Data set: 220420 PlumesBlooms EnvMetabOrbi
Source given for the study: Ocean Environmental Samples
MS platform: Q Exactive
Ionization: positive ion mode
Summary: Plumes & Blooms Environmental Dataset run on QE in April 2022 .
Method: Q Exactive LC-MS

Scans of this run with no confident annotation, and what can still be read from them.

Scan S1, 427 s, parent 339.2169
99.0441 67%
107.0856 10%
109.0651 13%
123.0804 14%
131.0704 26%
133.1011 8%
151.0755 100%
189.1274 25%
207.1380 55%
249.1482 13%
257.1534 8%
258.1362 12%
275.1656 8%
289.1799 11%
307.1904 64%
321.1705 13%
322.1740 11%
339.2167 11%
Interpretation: Precursor loses CH4O to 307.1904. C19H31O5+; most likely C19H30O5 as [M+H]+. No structure assigned.

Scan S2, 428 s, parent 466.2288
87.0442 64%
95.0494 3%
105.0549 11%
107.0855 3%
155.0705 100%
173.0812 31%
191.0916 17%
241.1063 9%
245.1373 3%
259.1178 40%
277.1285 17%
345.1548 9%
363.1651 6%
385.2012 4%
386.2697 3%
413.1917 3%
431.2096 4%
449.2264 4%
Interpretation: [M+NH4]+ of C20H32O11, probably CC(O)CC(=O)OC(C)CC(=O)OC(C)CC(=O)OC(C)CC(=O)OC(C)CC(=O)O. Likely class: Carboxylic acids and derivatives.
Ranked candidates for C20H32O11 [M+NH4]+: CC(O)CC(=O)OC(C)CC(=O)OC(C)CC(=O)OC(C)CC(=O)OC(C)CC(=O)O: 0.72; other: 0.28

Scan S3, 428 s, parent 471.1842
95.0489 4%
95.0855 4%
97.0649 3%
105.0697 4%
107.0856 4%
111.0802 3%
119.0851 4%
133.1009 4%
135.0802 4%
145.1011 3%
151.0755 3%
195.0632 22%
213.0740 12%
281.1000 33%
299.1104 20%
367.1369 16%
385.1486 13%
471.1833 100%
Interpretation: [M+Na]+ of C20H32O11, probably CC(O)CC(=O)OC(C)CC(=O)OC(C)CC(=O)OC(C)CC(=O)OC(C)CC(=O)O. Likely class: Carboxylic acids and derivatives.
Ranked candidates for C20H32O11 [M+Na]+: CC(O)CC(=O)OC(C)CC(=O)OC(C)CC(=O)OC(C)CC(=O)OC(C)CC(=O)O: 0.72; other: 0.28

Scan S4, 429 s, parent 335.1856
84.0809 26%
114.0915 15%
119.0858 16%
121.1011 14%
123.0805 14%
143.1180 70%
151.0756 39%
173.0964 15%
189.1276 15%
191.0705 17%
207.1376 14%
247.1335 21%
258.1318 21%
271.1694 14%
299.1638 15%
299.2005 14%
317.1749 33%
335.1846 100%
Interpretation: Precursor loses H2O to 317.1749, 2 H2O to 299.1638, CH2O2 + H2O to 271.1694, C6H10O4 to 189.1276. By mass alone: 151.0756 C9H11O2+, 143.1180 C7H15N2O+, 119.0858 C9H11+, 114.0915 C6H12NO+, 84.0809 C5H10N+. Possible markers: 84.0809 (lysine or pipecolate immonium).

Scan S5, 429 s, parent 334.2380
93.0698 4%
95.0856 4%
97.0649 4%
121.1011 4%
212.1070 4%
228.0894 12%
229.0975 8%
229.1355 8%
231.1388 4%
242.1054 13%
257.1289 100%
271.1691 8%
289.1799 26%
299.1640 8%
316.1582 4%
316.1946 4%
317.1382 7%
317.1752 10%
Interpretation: Precursor loses C2H7N to 289.1799. C20H32NO3+; most likely C20H28O3 as [M+NH4]+. No structure assigned. Much of the strong signal is not assigned to this ion.

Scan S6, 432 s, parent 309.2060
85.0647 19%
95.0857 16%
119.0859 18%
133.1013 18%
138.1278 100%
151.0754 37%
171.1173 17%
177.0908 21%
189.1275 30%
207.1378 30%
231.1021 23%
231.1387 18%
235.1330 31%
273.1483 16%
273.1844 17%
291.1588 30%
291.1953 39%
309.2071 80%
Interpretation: Precursor loses H2O to 291.1953, 2 H2O to 273.1844. Ion formula probably C18H29O4+.

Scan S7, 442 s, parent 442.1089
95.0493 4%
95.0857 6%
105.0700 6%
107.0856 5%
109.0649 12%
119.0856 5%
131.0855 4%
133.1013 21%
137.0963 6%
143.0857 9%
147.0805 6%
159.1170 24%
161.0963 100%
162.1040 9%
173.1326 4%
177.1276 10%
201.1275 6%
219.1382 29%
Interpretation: By mass alone: 159.1170 C12H15+, 143.0857 C11H11+, 137.0963 C9H13O+, 133.1013 C10H13+, 109.0649 C7H9O+. Formula candidates: C17H20N3O11+ (100% of fragment height).

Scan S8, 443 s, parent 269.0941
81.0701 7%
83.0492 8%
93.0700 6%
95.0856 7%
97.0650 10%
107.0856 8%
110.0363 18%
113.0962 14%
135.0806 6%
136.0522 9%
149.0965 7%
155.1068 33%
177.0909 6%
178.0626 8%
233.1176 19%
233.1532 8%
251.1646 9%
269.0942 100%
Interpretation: Precursor loses HCl to 233.1176. By mass alone: 155.1068 C9H15O2+, 113.0962 C7H13O+, 107.0856 C8H11+, 97.0650 C6H9O+, 83.0492 C5H7O+. Formula candidates: C14H18ClO3+ (90% of fragment height).

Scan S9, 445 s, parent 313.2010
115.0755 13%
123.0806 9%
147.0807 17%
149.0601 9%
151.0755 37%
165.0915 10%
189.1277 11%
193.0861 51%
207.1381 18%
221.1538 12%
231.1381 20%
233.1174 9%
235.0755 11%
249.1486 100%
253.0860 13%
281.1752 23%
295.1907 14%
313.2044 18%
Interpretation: Precursor loses H2O to 295.1907, CH4O to 281.1752. C17H29O5+; most likely C17H28O5 as [M+H]+. No structure assigned.
Ranked candidates for C17H28O5 [M+H]+: Arteether, CCOC1OC2OC3(C)CCC4C(C)CCC(C1C)C24OO3: 0.11; methyl 9-(2-methoxy-3,4-dimethyl-5-oxofuran-2-yl)nonanoate, COC(=O)CCCCCCCCC1(OC)OC(=O)C(C)=C1C: 0.10; other: 0.79

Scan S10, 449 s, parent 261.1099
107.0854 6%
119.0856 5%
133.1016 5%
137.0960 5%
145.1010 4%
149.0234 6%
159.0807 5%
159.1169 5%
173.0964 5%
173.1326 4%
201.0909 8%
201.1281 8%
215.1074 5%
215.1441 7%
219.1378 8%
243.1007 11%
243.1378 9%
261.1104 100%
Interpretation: C13H18NaO4+; most likely C13H18O4 as [M+Na]+. No structure assigned.

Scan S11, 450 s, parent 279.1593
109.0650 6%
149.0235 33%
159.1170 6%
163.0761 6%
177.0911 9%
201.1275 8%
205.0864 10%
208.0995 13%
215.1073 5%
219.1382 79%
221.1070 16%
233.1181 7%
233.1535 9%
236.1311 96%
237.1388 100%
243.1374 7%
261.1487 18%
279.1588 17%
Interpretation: Precursor loses H2O to 261.1487, C2H4O2 to 219.1382. Main product ions: 219.1382 C14H19O2+, 149.0235 C8H5O3+. Composition C16H23O4+; not identified further. Much of the strong signal is not assigned to this ion.

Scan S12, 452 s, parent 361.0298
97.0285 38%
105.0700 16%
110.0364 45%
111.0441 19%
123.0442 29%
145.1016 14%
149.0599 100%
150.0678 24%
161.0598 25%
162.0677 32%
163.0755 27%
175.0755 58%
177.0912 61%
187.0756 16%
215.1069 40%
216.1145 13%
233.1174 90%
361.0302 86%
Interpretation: By mass alone: 145.1016 C11H13+, 123.0442 C7H7O2+, 111.0441 C6H7O2+, 105.0700 C8H9+, 97.0285 C5H5O2+.

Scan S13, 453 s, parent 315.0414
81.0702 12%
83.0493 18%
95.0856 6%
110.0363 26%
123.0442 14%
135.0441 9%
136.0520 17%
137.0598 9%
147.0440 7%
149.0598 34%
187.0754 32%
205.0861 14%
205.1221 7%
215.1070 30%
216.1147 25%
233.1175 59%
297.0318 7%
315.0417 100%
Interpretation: Precursor loses H2O to 297.0318. By mass alone: 123.0442 C7H7O2+, 95.0856 C7H11+, 83.0493 C5H7O+, 81.0702 C6H9+.

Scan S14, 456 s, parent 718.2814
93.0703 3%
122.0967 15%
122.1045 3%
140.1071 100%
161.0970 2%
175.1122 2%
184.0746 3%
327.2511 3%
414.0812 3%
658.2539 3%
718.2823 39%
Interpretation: By mass alone: 140.1071 C8H14NO+, 122.0967 C8H12N+.

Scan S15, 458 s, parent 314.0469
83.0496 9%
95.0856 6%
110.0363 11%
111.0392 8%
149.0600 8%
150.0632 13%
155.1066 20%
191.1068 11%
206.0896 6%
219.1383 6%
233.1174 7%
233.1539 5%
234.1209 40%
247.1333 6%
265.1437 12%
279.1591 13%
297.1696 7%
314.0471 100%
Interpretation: By mass alone: 95.0856 C7H11+, 83.0496 C5H7O+.

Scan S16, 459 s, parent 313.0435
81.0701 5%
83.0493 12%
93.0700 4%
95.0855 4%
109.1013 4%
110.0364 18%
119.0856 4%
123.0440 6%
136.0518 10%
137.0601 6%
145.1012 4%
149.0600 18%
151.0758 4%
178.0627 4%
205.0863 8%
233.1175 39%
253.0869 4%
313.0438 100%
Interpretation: By mass alone: 123.0440 C7H7O2+, 95.0855 C7H11+, 93.0700 C7H9+, 83.0493 C5H7O+, 81.0701 C6H9+. Formula candidates: C14H18BrO3+ (96% of fragment height).

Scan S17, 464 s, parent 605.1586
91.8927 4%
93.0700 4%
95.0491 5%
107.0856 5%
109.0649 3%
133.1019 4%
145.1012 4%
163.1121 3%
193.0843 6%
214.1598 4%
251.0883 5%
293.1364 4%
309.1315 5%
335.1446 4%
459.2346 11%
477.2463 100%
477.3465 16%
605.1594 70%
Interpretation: By mass alone: 107.0856 C8H11+, 95.0491 C6H7O+.

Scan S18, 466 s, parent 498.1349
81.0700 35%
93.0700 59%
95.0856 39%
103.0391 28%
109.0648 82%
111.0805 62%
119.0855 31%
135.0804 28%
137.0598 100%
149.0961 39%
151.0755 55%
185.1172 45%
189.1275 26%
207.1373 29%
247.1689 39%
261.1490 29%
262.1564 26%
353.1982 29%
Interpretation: By mass alone: 151.0755 C9H11O2+, 137.0598 C8H9O2+, 111.0805 C7H11O+, 109.0648 C7H9O+, 93.0700 C7H9+. Formula candidates: C20H24N3O12+ (92% of fragment height).

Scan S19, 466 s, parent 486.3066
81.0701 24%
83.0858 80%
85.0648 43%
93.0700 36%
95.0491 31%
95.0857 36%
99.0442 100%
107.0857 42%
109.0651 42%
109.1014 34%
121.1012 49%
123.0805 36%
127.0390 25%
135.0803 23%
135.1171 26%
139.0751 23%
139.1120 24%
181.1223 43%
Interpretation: Ion formula probably C25H44NO8+.

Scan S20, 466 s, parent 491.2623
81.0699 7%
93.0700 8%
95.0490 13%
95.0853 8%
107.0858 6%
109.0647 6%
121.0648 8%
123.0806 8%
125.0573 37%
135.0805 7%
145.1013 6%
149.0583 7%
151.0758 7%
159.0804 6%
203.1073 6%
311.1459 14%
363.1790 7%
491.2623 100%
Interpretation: Ion formula probably C25H40NaO8+.

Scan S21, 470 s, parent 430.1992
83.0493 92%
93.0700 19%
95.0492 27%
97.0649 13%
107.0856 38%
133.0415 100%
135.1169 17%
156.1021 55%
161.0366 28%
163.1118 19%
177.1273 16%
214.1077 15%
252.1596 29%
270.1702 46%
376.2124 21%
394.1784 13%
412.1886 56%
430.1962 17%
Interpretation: Precursor loses H2O to 412.1886, 2 H2O to 394.1784. Formula candidates: C20H33NO7P+ (96% of fragment height). Top candidate: [M+H]+ of C20H32NO7P. If C20H33NO7P+: peaks explained: 412.1886 C20H31NO6P+, 83.0493 C5H7O+.

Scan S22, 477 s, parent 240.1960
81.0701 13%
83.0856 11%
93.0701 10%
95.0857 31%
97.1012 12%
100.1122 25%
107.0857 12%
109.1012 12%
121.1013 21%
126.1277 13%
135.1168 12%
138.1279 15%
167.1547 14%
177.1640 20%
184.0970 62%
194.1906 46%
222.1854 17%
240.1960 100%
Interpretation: Precursor loses H2O to 222.1854, CH2O2 to 194.1906. Assigned ions: 194.1906 C13H24N+, 121.1013 C9H13+, 100.1122 C6H14N+, 95.0857 C7H11+. Composition C14H26NO2+; not identified further.

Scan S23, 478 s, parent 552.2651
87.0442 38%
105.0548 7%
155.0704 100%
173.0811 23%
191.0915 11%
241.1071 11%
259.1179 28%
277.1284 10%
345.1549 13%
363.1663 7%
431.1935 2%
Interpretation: [M+NH4]+ of C24H38O13, probably CC(O)CC(=O)OC(C)CC(=O)OC(C)CC(=O)OC(C)CC(=O)OC(C)CC(=O)OC(C)CC(=O)O.
Ranked candidates for C24H38O13 [M+NH4]+: CC(O)CC(=O)OC(C)CC(=O)OC(C)CC(=O)OC(C)CC(=O)OC(C)CC(=O)OC(C)CC(=O)O: 0.76; other: 0.24

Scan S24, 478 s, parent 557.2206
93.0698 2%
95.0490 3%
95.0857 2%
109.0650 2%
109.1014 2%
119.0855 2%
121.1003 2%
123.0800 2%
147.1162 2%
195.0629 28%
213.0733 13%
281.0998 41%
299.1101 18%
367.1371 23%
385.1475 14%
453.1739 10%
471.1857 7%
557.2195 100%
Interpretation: [M+Na]+ of C24H38O13, probably CC(O)CC(=O)OC(C)CC(=O)OC(C)CC(=O)OC(C)CC(=O)OC(C)CC(=O)OC(C)CC(=O)O.
Ranked candidates for C24H38O13 [M+Na]+: CC(O)CC(=O)OC(C)CC(=O)OC(C)CC(=O)OC(C)CC(=O)OC(C)CC(=O)OC(C)CC(=O)O: 0.78; other: 0.22

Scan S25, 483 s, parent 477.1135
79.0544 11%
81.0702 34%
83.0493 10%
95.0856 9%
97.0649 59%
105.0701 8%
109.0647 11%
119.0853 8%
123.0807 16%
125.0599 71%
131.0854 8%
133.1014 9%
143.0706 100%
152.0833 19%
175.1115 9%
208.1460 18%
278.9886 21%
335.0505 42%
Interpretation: By mass alone: 143.0706 C7H11O3+, 125.0599 C7H9O2+, 123.0807 C8H11O+, 97.0649 C6H9O+, 81.0702 C6H9+. Formula candidates: C17H27NaO12P+ (100% of fragment height); C21H21N2O11+ (100% of fragment height).
